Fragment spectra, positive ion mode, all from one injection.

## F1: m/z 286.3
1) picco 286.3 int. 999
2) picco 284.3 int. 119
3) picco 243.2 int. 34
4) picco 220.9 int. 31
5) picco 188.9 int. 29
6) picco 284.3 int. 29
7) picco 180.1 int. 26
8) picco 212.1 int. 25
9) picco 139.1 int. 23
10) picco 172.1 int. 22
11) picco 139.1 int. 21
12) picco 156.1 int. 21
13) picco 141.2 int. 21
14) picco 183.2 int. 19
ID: Tentative composition C18H40NO+. It comes off at 506 s.

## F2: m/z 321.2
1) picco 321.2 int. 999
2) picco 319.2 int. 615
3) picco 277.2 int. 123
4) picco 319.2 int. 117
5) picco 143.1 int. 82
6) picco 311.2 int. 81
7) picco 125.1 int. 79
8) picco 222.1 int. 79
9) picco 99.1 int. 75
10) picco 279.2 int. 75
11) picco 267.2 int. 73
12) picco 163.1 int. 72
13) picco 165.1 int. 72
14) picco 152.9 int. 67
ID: Tentative composition C20H33O3+. This scan alone may not settle the call. It comes off at 481 s.

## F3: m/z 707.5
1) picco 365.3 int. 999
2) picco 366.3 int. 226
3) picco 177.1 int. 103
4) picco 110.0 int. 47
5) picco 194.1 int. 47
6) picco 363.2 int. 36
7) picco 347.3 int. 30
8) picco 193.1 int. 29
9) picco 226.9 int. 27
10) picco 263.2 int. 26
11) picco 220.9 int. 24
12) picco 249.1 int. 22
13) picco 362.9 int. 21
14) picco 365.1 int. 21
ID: Tentative composition C40H76NaO8+. It comes off at 507 s.

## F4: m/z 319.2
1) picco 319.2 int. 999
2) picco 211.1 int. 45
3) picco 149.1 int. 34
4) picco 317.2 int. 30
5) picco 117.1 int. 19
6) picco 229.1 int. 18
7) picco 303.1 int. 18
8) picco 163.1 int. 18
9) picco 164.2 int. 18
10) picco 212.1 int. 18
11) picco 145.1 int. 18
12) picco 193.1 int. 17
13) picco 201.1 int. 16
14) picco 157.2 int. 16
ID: Tentative composition C20H31O3+. This scan alone may not settle the call. It comes off at 392 s.

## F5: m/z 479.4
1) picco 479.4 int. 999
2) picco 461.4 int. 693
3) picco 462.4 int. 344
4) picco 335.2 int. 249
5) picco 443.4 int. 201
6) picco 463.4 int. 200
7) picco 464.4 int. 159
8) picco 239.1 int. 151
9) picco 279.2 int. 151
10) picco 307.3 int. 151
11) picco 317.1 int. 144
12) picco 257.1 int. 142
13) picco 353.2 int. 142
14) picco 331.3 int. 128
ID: Tentative composition C29H51O5+. It comes off at 379 s.

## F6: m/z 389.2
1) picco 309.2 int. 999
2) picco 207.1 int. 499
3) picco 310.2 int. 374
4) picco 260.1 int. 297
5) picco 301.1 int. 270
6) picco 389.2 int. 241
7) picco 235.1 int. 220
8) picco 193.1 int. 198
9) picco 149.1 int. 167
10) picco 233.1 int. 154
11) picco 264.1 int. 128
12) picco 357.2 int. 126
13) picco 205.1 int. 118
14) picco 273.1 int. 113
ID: Tentative composition C21H34NaO5+. Another ion of the same compound would help confirm this. It comes off at 308 s.

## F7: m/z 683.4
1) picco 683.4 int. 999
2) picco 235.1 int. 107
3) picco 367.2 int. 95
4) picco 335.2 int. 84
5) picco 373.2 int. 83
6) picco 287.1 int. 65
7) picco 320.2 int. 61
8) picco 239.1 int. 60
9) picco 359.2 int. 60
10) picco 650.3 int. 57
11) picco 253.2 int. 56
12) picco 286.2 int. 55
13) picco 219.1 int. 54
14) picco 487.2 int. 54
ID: Tentative composition C35H64NaO11+. Another ion of the same compound would help confirm this. It comes off at 375 s.

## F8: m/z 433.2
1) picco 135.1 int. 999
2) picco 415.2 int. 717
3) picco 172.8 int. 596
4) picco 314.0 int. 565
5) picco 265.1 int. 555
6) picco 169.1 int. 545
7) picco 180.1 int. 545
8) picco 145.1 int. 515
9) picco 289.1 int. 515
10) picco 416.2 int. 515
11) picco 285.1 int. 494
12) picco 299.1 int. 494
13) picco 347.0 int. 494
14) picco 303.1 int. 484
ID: Tentative composition C22H34NaO7+. This scan alone may not settle the call. It comes off at 233 s.

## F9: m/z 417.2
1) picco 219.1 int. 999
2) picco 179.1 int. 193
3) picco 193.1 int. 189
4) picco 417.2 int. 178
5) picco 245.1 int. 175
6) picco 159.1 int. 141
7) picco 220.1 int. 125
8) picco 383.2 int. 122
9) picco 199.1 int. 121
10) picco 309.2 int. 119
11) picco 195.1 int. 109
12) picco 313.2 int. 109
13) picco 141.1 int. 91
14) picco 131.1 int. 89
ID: Tentative composition C22H34NaO6+. This scan alone may not settle the call. It comes off at 304 s.

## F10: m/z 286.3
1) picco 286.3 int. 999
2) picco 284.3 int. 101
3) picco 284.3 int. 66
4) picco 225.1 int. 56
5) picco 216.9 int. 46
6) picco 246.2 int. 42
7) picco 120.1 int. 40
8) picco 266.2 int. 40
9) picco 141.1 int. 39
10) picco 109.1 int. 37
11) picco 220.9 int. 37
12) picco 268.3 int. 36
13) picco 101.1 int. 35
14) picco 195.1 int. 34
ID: Tentative composition C18H40NO+. This scan alone may not settle the call. It comes off at 573 s.

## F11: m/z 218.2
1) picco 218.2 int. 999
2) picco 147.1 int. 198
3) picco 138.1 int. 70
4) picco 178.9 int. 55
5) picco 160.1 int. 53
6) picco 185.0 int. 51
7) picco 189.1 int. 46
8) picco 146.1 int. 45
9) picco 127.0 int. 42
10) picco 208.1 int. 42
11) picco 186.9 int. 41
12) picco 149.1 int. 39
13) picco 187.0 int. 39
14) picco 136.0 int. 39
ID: Tentative composition C15H24N+. It comes off at 177 s.

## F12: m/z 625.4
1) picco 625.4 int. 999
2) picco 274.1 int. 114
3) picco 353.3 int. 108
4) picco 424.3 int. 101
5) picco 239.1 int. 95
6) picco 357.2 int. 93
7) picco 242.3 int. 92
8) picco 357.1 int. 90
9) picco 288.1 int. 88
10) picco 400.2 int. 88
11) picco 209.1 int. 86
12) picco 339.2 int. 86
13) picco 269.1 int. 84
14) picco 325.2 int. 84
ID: Tentative composition C32H58NaO10+. Another ion of the same compound would help confirm this. It comes off at 331 s.

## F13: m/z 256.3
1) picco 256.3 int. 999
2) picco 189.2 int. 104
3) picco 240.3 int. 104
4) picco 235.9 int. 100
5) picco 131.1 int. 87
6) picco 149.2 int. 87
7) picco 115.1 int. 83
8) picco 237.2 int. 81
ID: Tentative composition C16H34NO+. May be an in-source fragment. It comes off at 574 s.

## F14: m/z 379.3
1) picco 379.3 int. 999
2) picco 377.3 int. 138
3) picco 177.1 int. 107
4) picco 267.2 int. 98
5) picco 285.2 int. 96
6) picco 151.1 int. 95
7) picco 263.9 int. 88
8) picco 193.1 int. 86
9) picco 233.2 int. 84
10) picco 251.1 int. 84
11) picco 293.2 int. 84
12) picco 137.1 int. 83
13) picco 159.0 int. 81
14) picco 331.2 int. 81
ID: The ion is C21H40NaO4+. Another ion of the same compound would help confirm this. It comes off at 498 s.

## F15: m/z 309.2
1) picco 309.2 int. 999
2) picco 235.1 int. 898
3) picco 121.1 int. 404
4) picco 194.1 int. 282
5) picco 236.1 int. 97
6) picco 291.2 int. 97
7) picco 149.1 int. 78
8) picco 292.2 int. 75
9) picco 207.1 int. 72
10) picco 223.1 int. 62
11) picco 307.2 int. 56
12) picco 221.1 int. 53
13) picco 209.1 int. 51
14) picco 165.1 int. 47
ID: Ion C16H30NaO4+, likely [M+Na]+ of C16H30O4; structure open. It comes off at 289 s.

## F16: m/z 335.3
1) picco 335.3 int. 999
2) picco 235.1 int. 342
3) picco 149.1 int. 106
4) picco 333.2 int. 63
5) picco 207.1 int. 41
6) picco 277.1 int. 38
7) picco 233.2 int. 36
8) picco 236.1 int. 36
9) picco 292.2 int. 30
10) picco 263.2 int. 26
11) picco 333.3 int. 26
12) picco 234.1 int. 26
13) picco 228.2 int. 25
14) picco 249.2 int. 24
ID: Tentative composition C21H35O3+. This scan alone may not settle the call. It comes off at 470 s.

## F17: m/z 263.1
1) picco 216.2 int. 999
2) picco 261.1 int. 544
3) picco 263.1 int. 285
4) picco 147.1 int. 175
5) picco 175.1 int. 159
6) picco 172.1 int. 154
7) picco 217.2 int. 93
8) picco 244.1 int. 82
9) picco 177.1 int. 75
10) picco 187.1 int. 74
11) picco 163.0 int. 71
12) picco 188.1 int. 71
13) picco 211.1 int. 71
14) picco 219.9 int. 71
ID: Tentative composition C15H19O4+. This scan alone may not settle the call. It comes off at 190 s.

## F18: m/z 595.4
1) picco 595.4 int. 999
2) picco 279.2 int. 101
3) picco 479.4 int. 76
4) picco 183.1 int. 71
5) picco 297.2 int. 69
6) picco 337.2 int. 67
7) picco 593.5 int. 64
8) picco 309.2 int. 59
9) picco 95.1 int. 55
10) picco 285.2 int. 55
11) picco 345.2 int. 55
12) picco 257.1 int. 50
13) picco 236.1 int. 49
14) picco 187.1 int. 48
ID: Tentatively CCCCCCCCCc1ccc(OCCOCCOCCOCCOCCOCCOCCOCCO)cc1 (C31H56O9, [M+Na]+). Another ion of the same compound would help confirm this. It comes off at 380 s.

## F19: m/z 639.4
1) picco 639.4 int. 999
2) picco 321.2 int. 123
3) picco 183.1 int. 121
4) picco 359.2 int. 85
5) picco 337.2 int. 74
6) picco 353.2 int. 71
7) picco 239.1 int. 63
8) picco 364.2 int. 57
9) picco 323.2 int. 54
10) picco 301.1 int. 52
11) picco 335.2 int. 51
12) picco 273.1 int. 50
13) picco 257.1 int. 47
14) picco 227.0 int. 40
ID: [M+Na]+ of C33H60O10; probably Nonoxynol-9, CCCCCCCCCc1ccc(OCCOCCOCCOCCOCCOCCOCCOCCOCCO)cc1 or a near isomer. Another ion of the same compound would help confirm this. It comes off at 379 s.

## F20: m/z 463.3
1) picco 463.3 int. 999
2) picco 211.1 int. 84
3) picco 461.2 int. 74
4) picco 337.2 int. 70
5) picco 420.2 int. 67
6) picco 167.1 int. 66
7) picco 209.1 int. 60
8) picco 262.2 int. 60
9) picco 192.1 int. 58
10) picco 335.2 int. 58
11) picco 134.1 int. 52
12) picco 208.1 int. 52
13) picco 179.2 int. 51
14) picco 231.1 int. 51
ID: The ion is C25H44NaO6+. Another ion of the same compound would help confirm this. It comes off at 389 s.

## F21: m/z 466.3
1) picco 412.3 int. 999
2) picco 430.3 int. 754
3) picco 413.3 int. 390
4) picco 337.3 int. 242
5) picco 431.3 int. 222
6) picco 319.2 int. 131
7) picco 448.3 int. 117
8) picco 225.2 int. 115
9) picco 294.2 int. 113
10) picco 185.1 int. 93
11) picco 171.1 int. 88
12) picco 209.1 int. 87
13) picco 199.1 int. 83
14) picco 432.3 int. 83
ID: [M+H]+ of C26H43NO6, probably glycocholic acid, CC(CCC(=O)NCC(=O)O)C1CCC2C3C(O)CC4CC(O)CCC4(C)C3CC(O)C12C. It comes off at 183 s.
Chance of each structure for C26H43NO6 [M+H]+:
- glycocholic acid, CC(CCC(=O)NCC(=O)O)C1CCC2C3C(O)CC4CC(O)CCC4(C)C3CC(O)C12C: 86%
- something else: 14%

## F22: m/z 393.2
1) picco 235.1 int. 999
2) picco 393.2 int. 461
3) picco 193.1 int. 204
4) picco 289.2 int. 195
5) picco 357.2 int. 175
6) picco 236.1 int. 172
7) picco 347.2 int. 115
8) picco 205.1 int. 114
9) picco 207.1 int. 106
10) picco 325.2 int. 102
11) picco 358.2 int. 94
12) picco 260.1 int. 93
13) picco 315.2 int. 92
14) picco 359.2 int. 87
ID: Tentative composition C20H34NaO6+. This scan alone may not settle the call. It comes off at 300 s.

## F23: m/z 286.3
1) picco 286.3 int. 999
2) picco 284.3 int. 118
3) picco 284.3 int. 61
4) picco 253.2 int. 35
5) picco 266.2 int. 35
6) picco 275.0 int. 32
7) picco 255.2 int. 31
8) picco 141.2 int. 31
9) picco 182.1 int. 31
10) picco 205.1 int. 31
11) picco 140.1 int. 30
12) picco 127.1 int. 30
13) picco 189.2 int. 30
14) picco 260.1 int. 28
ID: Tentative composition C18H40NO+. This scan alone may not settle the call. It comes off at 542 s.

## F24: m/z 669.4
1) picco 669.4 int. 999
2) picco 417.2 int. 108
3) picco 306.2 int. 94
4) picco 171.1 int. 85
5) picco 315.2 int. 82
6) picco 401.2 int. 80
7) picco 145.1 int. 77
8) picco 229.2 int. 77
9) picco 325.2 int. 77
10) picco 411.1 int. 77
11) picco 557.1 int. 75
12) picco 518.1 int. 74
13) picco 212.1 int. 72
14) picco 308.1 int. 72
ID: Tentative composition C34H62NaO11+. Another ion of the same compound would help confirm this. It comes off at 329 s.

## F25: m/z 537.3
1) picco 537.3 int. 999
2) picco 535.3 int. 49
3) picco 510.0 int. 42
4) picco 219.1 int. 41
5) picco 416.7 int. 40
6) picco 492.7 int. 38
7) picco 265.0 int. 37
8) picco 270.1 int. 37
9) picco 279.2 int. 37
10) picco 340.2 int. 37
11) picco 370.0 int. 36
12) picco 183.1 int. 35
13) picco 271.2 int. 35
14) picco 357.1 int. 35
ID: Tentative composition C28H50NaO8+. This scan alone may not settle the call. It comes off at 334 s.

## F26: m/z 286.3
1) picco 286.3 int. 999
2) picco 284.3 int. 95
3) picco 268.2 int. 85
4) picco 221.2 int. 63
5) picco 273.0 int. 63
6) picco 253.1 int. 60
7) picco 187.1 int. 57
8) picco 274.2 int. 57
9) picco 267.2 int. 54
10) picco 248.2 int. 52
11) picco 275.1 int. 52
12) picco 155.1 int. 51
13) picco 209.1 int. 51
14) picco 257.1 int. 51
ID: Tentative composition C18H40NO+. This scan alone may not settle the call. It comes off at 446 s.

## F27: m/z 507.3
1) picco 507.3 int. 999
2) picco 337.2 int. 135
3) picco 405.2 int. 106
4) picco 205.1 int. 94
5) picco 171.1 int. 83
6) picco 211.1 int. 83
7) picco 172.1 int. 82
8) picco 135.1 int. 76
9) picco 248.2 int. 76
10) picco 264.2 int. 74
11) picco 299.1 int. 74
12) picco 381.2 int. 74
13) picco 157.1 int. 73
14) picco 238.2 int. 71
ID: Tentative composition C29H47O7+. This scan alone may not settle the call. It comes off at 383 s.

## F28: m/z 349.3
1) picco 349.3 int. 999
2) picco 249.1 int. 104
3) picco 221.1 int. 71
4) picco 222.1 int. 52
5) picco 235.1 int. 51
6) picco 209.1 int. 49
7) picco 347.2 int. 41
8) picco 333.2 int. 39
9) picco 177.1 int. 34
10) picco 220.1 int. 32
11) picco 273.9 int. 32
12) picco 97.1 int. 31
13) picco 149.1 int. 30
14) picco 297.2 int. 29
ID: Tentative composition C22H37O3+. This scan alone may not settle the call. It comes off at 495 s.

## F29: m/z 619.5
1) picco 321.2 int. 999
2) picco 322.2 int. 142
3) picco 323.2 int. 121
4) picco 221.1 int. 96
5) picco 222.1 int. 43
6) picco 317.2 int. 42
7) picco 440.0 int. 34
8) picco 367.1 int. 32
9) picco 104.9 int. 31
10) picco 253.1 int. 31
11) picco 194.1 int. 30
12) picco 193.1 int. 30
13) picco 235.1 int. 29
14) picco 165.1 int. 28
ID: Tentative composition C38H67O6+. This scan alone may not settle the call. It comes off at 429 s.

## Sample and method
Species: Cyanobacteria
Acquired on: maXis
Preparation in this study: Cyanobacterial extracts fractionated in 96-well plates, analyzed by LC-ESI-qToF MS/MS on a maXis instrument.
Sample: method: LC-ESI-qToF MS/MS, maXis
Title: Cyanobacteria
